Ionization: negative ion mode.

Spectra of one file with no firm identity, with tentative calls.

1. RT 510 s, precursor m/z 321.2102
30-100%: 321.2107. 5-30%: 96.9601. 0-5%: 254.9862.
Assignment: Likely formula C16H34O4S ([M-H]-, ion C16H33O4S-). Class: Organic sulfuric acids and derivatives.
Structure candidates for C16H34O4S [M-H]-, most likely first: 2-hexyldecyl hydrogen sulfate, CCCCCCCCC(CCCCCC)COS(=O)(=O)O 9%; Hexadecyl sulfate, CCCCCCCCCCCCCCCCOS(=O)(=O)O 6%; 2,5-dimethyltetradecyl hydrogen sulfate, CCCCCCCCCC(C)CCC(C)COS(=O)(=O)O 6%; 2-heptylnonyl hydrogen sulfate, CCCCCCCC(CCCCCCC)COS(=O)(=O)O 3%; something else 76%
Peaks: 321.2107 precursor; 96.9601 HO4S-

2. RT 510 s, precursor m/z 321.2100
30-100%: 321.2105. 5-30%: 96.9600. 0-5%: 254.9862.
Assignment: Likely formula C16H34O4S ([M-H]-, ion C16H33O4S-). Class: Organic sulfuric acids and derivatives. This scan alone may not settle the call.
Structure candidates for C16H34O4S [M-H]-, most likely first: 2-hexyldecyl hydrogen sulfate, CCCCCCCCC(CCCCCC)COS(=O)(=O)O 7%; Hexadecyl sulfate, CCCCCCCCCCCCCCCCOS(=O)(=O)O 5%; 2,5-dimethyltetradecyl hydrogen sulfate, CCCCCCCCCC(C)CCC(C)COS(=O)(=O)O 4%; something else 84%
Peaks: 321.2105 precursor; 96.9600 HO4S-

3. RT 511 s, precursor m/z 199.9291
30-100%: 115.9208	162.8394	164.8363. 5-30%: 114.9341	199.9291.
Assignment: Likely inorganic or metal-containing ion.

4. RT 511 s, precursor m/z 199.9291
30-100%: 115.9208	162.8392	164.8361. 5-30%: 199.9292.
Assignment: Likely inorganic or metal-containing ion.

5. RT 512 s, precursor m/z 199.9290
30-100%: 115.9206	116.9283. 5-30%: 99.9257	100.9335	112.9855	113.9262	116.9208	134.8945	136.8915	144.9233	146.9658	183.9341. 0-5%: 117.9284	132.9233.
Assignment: Likely inorganic or metal-containing ion.

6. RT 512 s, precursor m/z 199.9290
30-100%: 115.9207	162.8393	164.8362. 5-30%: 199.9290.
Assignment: Likely inorganic or metal-containing ion.

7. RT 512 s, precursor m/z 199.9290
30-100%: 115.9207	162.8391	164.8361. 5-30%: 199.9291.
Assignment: Likely inorganic or metal-containing ion.

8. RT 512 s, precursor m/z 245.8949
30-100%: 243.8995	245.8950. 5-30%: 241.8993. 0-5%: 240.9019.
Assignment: Likely inorganic or metal-containing ion. This scan alone may not settle the call.

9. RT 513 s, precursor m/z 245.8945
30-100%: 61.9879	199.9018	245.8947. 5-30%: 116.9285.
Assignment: Likely inorganic or metal-containing ion.

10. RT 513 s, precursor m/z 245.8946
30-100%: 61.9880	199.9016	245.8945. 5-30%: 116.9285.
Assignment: Likely inorganic or metal-containing ion.

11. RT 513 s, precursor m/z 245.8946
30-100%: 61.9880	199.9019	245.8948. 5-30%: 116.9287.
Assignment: Likely inorganic or metal-containing ion.

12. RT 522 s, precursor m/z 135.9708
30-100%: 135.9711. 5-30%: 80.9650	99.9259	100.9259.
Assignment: Tentative composition C2H2NO4S-. The call may need more than this one scan.

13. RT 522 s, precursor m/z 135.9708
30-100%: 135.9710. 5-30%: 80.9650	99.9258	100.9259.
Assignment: Tentative composition C2H2NO4S-. The call may need more than this one scan.

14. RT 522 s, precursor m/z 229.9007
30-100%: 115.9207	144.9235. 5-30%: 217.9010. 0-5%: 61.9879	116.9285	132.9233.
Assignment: Likely inorganic or metal-containing ion.

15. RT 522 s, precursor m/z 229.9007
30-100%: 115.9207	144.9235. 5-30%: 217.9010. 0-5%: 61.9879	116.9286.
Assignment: Likely inorganic or metal-containing ion.

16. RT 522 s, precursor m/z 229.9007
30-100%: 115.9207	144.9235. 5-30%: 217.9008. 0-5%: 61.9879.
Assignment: Likely inorganic or metal-containing ion.

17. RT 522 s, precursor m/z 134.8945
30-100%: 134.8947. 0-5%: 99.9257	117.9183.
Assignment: Likely inorganic or metal-containing ion. This scan alone may not settle the call.

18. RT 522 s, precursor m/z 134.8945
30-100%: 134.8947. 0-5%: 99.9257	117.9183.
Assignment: Likely inorganic or metal-containing ion. This scan alone may not settle the call.

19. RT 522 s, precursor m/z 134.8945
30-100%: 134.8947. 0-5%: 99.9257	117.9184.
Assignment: Likely inorganic or metal-containing ion. This scan alone may not settle the call.

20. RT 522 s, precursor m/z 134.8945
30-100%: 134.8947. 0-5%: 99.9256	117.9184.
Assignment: Likely inorganic or metal-containing ion. This scan alone may not settle the call.

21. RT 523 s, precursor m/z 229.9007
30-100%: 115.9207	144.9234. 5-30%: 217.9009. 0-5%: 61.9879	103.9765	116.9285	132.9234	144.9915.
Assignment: Likely inorganic or metal-containing ion.

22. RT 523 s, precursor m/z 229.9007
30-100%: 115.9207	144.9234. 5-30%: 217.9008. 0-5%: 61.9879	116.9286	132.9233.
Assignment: Likely inorganic or metal-containing ion.

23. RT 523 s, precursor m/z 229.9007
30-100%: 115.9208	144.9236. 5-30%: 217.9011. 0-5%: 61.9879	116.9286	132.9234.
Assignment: Likely inorganic or metal-containing ion.

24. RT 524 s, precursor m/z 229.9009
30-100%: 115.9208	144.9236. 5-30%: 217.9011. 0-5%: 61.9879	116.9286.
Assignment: Likely inorganic or metal-containing ion.

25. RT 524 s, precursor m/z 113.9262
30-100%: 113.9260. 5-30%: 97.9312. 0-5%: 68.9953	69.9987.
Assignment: Likely inorganic or metal-containing ion. This scan alone may not settle the call.

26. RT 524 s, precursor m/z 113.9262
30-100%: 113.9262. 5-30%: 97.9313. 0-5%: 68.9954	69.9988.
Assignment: Likely inorganic or metal-containing ion. This scan alone may not settle the call.

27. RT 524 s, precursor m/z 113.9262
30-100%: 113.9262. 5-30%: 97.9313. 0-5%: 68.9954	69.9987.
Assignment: Likely inorganic or metal-containing ion. This scan alone may not settle the call.

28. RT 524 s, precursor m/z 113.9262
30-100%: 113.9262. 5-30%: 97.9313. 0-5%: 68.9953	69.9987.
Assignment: Likely inorganic or metal-containing ion. This scan alone may not settle the call.

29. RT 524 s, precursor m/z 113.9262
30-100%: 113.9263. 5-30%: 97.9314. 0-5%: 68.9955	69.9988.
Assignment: Likely inorganic or metal-containing ion. This scan alone may not settle the call.
